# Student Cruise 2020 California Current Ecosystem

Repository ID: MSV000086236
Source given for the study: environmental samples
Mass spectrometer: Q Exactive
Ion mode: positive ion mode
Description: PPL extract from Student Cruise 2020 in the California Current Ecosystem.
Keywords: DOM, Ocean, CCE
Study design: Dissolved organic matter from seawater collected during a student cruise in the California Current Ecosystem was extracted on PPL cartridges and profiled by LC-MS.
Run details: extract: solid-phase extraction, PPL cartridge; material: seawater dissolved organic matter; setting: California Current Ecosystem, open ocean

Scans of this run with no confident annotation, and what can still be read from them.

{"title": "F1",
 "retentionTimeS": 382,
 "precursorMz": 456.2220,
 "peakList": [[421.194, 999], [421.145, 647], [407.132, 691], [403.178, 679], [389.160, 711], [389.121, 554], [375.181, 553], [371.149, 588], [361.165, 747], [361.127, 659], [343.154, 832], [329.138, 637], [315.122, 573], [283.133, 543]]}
Likely formula C22H30O9 ([M+NH4]+, ion C22H34NO9+).

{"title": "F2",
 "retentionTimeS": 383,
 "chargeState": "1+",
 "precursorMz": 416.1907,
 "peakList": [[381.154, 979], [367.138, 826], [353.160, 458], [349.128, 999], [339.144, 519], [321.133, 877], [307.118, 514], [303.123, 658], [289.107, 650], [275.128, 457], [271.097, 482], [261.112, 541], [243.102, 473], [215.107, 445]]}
Likely formula C19H26O9 ([M+NH4]+, ion C19H30NO9+).

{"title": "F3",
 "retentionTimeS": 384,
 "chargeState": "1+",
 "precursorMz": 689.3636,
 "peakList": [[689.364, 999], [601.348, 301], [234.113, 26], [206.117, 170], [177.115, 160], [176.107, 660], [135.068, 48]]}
Tentative formulas, best first: C36H53N2O11+ (100% of fragment height).

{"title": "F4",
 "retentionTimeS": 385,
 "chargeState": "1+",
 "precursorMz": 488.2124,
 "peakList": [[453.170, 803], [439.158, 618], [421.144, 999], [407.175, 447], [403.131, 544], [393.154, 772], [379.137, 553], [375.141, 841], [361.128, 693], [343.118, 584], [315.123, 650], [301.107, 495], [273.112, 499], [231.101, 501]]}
Ion formula C22H34NO11+; adduct and structure open. Another ion of the same compound would help confirm this.

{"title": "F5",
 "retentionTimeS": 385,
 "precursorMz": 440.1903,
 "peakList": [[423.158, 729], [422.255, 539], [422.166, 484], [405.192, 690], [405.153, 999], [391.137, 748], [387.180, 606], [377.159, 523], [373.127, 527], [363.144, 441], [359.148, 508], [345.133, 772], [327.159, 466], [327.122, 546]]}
Likely formula C21H26O9 ([M+NH4]+, ion C21H30NO9+).

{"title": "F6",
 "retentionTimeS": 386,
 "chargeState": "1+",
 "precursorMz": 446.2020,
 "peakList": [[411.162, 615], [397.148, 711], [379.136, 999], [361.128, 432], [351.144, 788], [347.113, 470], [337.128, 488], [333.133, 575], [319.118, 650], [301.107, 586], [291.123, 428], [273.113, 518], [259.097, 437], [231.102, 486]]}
Likely formula C20H28O10 ([M+NH4]+, ion C20H32NO10+). (p = 0.96).
Annotated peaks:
- 231.102 = C14H15O3+
- 301.107 = C17H17O5+
- 319.118 = C17H19O6+
- 333.133 = C18H21O6+
- 337.128 = C17H21O7+
- 347.113 = C18H19O7+ loss of C2H13NO3
- 351.144 = C18H23O7+ loss of C2H9NO3
- 361.128 = C19H21O7+ loss of CH11NO3

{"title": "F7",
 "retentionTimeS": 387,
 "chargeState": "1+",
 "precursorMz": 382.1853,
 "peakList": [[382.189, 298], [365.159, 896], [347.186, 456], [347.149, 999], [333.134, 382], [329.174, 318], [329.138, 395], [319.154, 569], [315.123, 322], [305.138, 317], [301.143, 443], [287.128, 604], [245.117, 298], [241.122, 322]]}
Ion formula C19H28NO7+; adduct and structure open. (p = 1.00).
Annotated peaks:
- 287.128 = C17H19O4+ loss of C2H9NO3
- 301.143 = C18H21O4+ loss of CH7NO3
- 305.138 = C17H21O5+ loss of C2H7NO2
- 315.123 = C18H19O5+ loss of CH9NO2
- 319.154 = C18H23O5+ loss of CH5NO2
- 333.134 = C18H21O6+ loss of CH7NO
- 382.189 = precursor

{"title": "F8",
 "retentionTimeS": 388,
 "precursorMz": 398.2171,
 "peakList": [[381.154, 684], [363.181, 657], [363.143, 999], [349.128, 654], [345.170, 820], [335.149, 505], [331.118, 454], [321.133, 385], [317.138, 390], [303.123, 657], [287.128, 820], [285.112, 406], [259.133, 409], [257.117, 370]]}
Likely formula C20H28O7 ([M+NH4]+, ion C20H32NO7+). (p = 0.96).
Annotated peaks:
- 285.112 = C17H17O4+
- 287.128 = C17H19O4+
- 303.123 = C17H19O5+ loss of C3H13NO2
- 317.138 = C18H21O5+ loss of C2H11NO2
- 321.133 = C17H21O6+ loss of C3H11NO
- 335.149 = C18H23O6+ loss of C2H9NO
- 345.170 = C20H25O5+ loss of 2 H2O + NH3
- 363.181 = C20H27O6+ loss of H2O + NH3

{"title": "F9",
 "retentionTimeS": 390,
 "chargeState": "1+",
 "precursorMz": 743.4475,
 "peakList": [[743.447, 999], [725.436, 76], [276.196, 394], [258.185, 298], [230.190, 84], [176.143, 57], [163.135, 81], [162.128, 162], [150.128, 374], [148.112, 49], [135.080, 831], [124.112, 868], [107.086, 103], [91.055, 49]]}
Low-mass fragments fit 162.128 C11H16N+, 150.128 C10H16N+, 135.080 C9H11O+, 124.112 C8H14N+, 107.086 C8H11+, 91.055 C7H7+.

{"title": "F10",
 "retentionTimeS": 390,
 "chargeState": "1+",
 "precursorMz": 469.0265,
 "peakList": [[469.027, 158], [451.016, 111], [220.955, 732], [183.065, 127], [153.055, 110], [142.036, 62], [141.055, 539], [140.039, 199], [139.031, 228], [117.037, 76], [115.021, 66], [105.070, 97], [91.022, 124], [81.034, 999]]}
Low-mass fragments fit 153.055 C8H9O3+, 141.055 C7H9O3+, 105.070 C8H9+, 81.034 C5H5O+.

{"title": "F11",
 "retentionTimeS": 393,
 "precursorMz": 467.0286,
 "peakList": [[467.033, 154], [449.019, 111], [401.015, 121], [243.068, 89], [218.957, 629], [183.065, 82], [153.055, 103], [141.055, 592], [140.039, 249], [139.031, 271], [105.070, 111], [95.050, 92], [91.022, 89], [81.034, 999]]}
Mass differences fit H2O to 449.019. Low-mass fragments fit 153.055 C8H9O3+, 141.055 C7H9O3+, 105.070 C8H9+, 95.050 C6H7O+, 81.034 C5H5O+.

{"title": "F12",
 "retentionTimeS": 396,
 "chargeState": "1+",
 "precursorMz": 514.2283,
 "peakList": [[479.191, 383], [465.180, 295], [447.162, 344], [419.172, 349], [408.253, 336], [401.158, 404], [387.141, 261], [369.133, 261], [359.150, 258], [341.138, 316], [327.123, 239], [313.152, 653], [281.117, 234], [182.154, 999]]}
Best ion formula, uncertain: C24H36NO11+. (p = 0.53).
Annotated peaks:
- 182.154 = C11H20NO+
- 281.117 = C18H17O3+
- 313.152 = C15H23NO6+•
- 419.172 = C22H27O8+ loss of C2H9NO3
- 479.191 = C24H31O10+ loss of H2O + NH3

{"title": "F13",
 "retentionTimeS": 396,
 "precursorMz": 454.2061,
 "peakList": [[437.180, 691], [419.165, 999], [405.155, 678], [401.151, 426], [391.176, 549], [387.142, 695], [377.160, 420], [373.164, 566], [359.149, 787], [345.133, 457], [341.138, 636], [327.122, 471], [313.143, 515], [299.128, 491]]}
Ion formula C22H32NO9+; adduct and structure open. (p = 1.00).
Annotated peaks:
- 313.143 = C19H21O4+
- 341.138 = C20H21O5+
- 345.133 = C19H21O6+
- 377.160 = C20H25O7+ loss of C2H7NO2
- 391.176 = C21H27O7+ loss of CH5NO2
- 405.155 = C21H25O8+ loss of CH7NO

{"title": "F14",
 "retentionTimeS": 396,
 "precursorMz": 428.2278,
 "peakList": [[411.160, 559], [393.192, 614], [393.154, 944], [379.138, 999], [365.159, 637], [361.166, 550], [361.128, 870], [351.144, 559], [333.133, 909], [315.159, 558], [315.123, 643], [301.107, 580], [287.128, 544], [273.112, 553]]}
Likely formula C21H30O8 ([M+NH4]+, ion C21H34NO8+). (p = 0.95).
Annotated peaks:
- 315.123 = C18H19O5+
- 315.159 = C19H23O4+
- 333.133 = C18H21O6+ loss of C3H13NO2
- 351.144 = C18H23O7+ loss of C3H11NO
- 361.166 = C20H25O6+ loss of CH9NO2
- 365.159 = C19H25O7+ loss of C2H9NO
- 393.192 = C21H29O7+ loss of H2O + NH3

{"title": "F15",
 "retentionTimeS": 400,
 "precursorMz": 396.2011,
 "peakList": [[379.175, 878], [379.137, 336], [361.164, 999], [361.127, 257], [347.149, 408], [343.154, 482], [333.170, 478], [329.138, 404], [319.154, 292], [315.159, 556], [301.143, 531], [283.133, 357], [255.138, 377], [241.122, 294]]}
Likely formula C20H26O7 ([M+NH4]+, ion C20H30NO7+). (p = 0.97).
Annotated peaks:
- 255.138 = C17H19O2+
- 283.133 = C18H19O3+
- 301.143 = C18H21O4+ loss of C2H9NO3
- 315.159 = C19H23O4+ loss of CH7NO3
- 319.154 = C18H23O5+ loss of C2H7NO2
- 329.138 = C19H21O5+ loss of CH9NO2
- 333.170 = C19H25O5+ loss of CH5NO2
- 347.149 = C19H23O6+ loss of CH7NO
- 379.175 = C20H27O7+ loss of NH3
